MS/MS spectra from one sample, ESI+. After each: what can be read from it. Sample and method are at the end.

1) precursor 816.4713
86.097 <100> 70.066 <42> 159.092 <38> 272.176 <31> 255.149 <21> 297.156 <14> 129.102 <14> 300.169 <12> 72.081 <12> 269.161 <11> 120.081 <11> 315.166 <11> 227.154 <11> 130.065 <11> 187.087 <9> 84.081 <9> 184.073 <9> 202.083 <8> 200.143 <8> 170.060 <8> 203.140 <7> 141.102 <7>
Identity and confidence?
Small ions: 159.092 C10H11N2+, 130.065 C9H8N+, 120.081 C8H10N+, 86.097 C5H12N+, 84.081 C5H10N+, 72.081 C4H10N+, 70.066 C4H8N+. Possible markers: 159.092 (tryptophan immonium), 70.066 (proline immonium). No formula scored well. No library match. Elutes at 3.1 min.

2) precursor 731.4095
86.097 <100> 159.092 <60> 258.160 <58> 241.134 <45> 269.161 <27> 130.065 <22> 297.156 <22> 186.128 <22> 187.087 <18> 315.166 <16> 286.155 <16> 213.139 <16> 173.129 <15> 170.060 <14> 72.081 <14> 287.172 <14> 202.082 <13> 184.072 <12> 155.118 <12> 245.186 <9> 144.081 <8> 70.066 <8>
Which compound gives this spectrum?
Small ions: 159.092 C10H11N2+, 144.081 C10H10N+, 130.065 C9H8N+, 86.097 C5H12N+, 72.081 C4H10N+, 70.066 C4H8N+. Possible markers: 159.092 (tryptophan immonium), 130.065 (indole methylene). No formula scored well. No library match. Elutes at 3.0 min.

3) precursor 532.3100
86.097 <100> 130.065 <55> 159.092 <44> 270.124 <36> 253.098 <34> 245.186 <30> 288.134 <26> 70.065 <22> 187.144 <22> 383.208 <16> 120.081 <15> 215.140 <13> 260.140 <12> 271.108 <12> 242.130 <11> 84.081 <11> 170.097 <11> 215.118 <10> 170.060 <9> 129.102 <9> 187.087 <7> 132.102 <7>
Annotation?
Small ions: 170.097 C12H12N+, 159.092 C10H11N2+, 130.065 C9H8N+, 120.081 C8H10N+, 86.097 C5H12N+, 84.081 C5H10N+, 70.065 C4H8N+. Possible markers: 159.092 (tryptophan immonium), 130.065 (indole methylene), 86.097 (leucine or isoleucine immonium). No formula scored well. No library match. Elutes at 3.2 min.

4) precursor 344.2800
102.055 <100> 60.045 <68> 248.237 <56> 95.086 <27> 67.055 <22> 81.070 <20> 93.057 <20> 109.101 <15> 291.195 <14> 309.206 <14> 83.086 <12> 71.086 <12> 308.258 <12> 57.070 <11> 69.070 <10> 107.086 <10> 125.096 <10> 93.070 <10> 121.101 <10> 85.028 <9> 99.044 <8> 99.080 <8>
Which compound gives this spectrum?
Best ion formula, uncertain: C19H38NO4+. Elutes at 4.5 min.
Annotated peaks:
- m/z 57.070 C4H9+
- m/z 60.045 C2H6NO+
- m/z 67.055 C5H7+
- m/z 69.070 C5H9+
- m/z 71.086 C5H11+
- m/z 81.070 C6H9+
- m/z 83.086 C6H11+
- m/z 85.028 C4H5O2+
- m/z 93.057 C6H7N+•
- m/z 93.070 C7H9+
- m/z 95.086 C7H11+
- m/z 99.044 C5H7O2+
- m/z 99.080 C6H11O+
- m/z 102.055 C4H8NO2+
- m/z 107.086 C8H11+
- m/z 109.101 C8H13+
- m/z 125.096 C8H13O+
- m/z 248.237 C17H30N+ (loss of C2H8O4)
- m/z 308.258 C19H34NO2+ (loss of 2 H2O)

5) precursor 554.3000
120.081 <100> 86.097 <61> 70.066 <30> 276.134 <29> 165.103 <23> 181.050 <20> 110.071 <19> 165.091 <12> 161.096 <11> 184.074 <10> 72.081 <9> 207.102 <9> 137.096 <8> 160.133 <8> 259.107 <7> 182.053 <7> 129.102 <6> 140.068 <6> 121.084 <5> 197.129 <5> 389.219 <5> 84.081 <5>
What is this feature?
Best ion formula, uncertain: C29H40N5O6+. A better scan would help confirm this. Elutes at 3.2 min.
Candidates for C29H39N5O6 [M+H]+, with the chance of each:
- 7% CC(C)CC(NC(=O)C(CCC(N)=O)NC(=O)C(N)Cc1ccccc1)C(=O)NC(Cc1ccccc1)C(=O)O (in silico)
- 4% CCC(C)C(NC(=O)C(CCC(N)=O)NC(=O)C(N)Cc1ccccc1)C(=O)NC(Cc1ccccc1)C(=O)O (in silico)
- 89% other
Annotated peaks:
- m/z 70.066 C4H8N+
- m/z 72.081 C4H10N+
- m/z 84.081 C5H10N+
- m/z 86.097 C5H12N+
- m/z 110.071 C5H8N3+
- m/z 120.081 C8H10N+
- m/z 129.102 C6H13N2O+
- m/z 137.096 C9H13O+
- m/z 160.133 C8H18NO2+
- m/z 161.096 C11H13O+
- m/z 165.091 C10H13O2+
- m/z 165.103 C9H13N2O+
- m/z 181.050 C9H9O4+
- m/z 197.129 C10H17N2O2+
- m/z 207.102 C12H15O3+
- m/z 276.134 C14H18N3O3+
- m/z 389.219 C20H29N4O4+

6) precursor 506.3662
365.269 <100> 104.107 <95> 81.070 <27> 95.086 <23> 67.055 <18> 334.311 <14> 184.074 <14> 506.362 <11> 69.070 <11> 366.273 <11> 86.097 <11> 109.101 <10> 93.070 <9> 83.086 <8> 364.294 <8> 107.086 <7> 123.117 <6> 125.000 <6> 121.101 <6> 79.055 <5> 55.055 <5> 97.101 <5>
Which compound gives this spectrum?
Best ion formula, uncertain: C24H53NNaO8+. Another ion of the same compound would help confirm this. Elutes at 5.1 min.
Annotated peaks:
- m/z 55.055 C4H7+
- m/z 67.055 C5H7+
- m/z 69.070 C5H9+
- m/z 79.055 C6H7+
- m/z 81.070 C6H9+
- m/z 83.086 C6H11+
- m/z 86.097 C5H12N+
- m/z 93.070 C7H9+
- m/z 95.086 C7H11+
- m/z 97.101 C7H13+
- m/z 104.107 C5H14NO+
- m/z 107.086 C8H11+
- m/z 109.101 C8H13+
- m/z 123.117 C9H15+
- m/z 334.311 C22H40NO+
- m/z 365.269 C22H37O4+
- m/z 506.362 C24H53NNaO8+ precursor

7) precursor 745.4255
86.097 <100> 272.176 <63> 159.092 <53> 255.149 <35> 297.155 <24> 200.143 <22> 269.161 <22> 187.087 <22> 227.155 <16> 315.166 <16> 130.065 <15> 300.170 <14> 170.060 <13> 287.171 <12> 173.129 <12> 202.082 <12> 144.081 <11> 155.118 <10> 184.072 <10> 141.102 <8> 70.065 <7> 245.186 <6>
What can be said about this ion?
Best ion formula, uncertain: C36H57N8O9+. Elutes at 3.2 min.
Annotated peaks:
- m/z 70.065 C4H8N+
- m/z 86.097 C5H12N+
- m/z 130.065 C9H8N+
- m/z 141.102 C7H13N2O+
- m/z 144.081 C10H10N+
- m/z 155.118 C8H15N2O+
- m/z 159.092 C10H11N2+
- m/z 170.060 C11H8NO+
- m/z 173.129 C8H17N2O2+
- m/z 184.072 C7H10N3O3+
- m/z 187.087 C11H11N2O+
- m/z 200.143 C14H18N+
- m/z 202.082 C7H12N3O4+
- m/z 227.155 C15H19N2+
- m/z 245.186 C12H25N2O3+
- m/z 255.149 C16H19N2O+
- m/z 272.176 C16H22N3O+
- m/z 287.171 C12H23N4O4+
- m/z 300.170 C17H22N3O2+

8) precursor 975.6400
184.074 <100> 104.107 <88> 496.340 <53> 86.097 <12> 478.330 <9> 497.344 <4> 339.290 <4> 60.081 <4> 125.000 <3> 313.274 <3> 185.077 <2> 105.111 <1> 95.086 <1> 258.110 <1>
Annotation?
Small ions: 104.107 C5H14NO+, 86.097 C5H12N+. Possible markers: 104.107 (choline). No formula scored well. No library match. Elutes at 5.1 min.

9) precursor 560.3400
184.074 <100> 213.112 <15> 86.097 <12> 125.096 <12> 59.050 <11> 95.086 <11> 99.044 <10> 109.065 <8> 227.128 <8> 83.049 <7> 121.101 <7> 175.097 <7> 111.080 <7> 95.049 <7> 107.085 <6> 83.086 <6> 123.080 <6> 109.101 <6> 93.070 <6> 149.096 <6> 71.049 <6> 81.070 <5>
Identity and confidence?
Small ions: 125.096 C8H13O+, 109.101 C8H13+, 107.085 C8H11+, 95.086 C7H11+, 93.070 C7H9+, 86.097 C5H12N+, 83.086 C6H11+, 81.070 C6H9+, 71.049 C4H7O+, 59.050 C3H7O+. No formula scored well. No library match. Elutes at 4.3 min.

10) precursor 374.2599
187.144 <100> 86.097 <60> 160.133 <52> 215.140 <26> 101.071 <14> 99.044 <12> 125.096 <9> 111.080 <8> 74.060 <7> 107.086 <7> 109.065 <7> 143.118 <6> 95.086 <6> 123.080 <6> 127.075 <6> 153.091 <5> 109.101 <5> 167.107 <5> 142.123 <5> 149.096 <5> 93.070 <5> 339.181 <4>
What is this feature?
Small ions: 143.118 C7H15N2O+, 107.086 C8H11+, 101.071 C4H9N2O+, 95.086 C7H11+, 86.097 C5H12N+, 74.060 C3H8NO+. Possible markers: 86.097 (leucine or isoleucine immonium). No formula scored well. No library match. Elutes at 3.1 min.

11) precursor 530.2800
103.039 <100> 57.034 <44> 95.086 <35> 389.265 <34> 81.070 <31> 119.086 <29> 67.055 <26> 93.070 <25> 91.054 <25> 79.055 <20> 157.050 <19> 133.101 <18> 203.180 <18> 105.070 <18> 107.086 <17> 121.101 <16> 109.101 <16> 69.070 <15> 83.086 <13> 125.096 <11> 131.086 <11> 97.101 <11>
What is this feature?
Candidate ion formulas, none certain: C22H44NO13+ (score 0.67, explains 94%). The first would be C22H40O13 as [M+NH4]+. If C22H44NO13+: fragment formulas: 203.180 C15H23+, 157.050 C7H9O4+, 131.086 C10H11+, 125.096 C8H13O+, 119.086 C9H11+, 109.101 C8H13+, 107.086 C8H11+, 105.070 C8H9+, 103.039 C4H7O3+, 97.101 C7H13+, 95.086 C7H11+, 93.070 C7H9+, 91.054 C7H7+, 83.086 C6H11+, 81.070 C6H9+, 79.055 C6H7+, 69.070 C5H9+, 67.055 C5H7+, 57.034 C3H5O+. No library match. Elutes at 5.1 min.

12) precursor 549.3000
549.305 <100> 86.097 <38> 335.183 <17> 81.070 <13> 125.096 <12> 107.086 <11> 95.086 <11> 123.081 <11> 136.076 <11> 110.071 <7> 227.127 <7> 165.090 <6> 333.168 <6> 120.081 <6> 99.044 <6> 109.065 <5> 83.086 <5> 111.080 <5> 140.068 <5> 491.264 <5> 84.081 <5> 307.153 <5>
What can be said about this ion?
Small ions: 125.096 C8H13O+, 120.081 C8H10N+, 107.086 C8H11+, 95.086 C7H11+, 86.097 C5H12N+, 84.081 C5H10N+, 83.086 C6H11+, 81.070 C6H9+. Possible markers: 120.081 (phenylalanine immonium), 86.097 (leucine or isoleucine immonium). No formula scored well. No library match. Elutes at 3.7 min.

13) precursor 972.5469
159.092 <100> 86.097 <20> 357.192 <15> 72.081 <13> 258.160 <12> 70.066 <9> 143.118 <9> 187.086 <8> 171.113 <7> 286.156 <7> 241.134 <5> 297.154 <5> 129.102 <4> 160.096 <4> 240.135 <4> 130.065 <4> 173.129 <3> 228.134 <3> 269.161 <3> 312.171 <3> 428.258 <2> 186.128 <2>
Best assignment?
Small ions: 159.092 C10H11N2+, 86.097 C5H12N+, 72.081 C4H10N+, 70.066 C4H8N+. Possible markers: 159.092 (tryptophan immonium). No formula scored well. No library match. Elutes at 3.1 min.

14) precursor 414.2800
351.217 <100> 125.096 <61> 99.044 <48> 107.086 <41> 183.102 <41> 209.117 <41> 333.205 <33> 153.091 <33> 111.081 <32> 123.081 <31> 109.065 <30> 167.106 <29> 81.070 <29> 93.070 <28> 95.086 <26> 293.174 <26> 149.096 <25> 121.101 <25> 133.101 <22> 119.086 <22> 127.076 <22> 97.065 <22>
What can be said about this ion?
Small ions: 119.086 C9H11+, 111.081 C7H11O+, 107.086 C8H11+, 95.086 C7H11+, 93.070 C7H9+, 81.070 C6H9+. No formula scored well. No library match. Elutes at 3.6 min.

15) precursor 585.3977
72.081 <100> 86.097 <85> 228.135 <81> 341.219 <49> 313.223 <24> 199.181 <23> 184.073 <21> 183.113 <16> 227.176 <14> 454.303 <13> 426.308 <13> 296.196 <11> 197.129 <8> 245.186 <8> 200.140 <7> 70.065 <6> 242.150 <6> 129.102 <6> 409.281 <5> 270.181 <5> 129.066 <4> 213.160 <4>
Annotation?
Small ions: 86.097 C5H12N+, 72.081 C4H10N+, 70.065 C4H8N+. No formula scored well. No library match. Elutes at 3.1 min.

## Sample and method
Organism or sample type: Homo sapiens
Acquired on: Q Exactive
Preparation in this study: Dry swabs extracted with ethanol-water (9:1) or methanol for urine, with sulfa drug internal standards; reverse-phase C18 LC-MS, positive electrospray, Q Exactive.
Extract: ethanol-water (9:1)
Method: C18 positive ESI, Q Exactive
Clinical group: healthy
Material: vagina
Data set: Amerindians UrbanizationGradient
Tags: feces, urine, skin, urban
Repository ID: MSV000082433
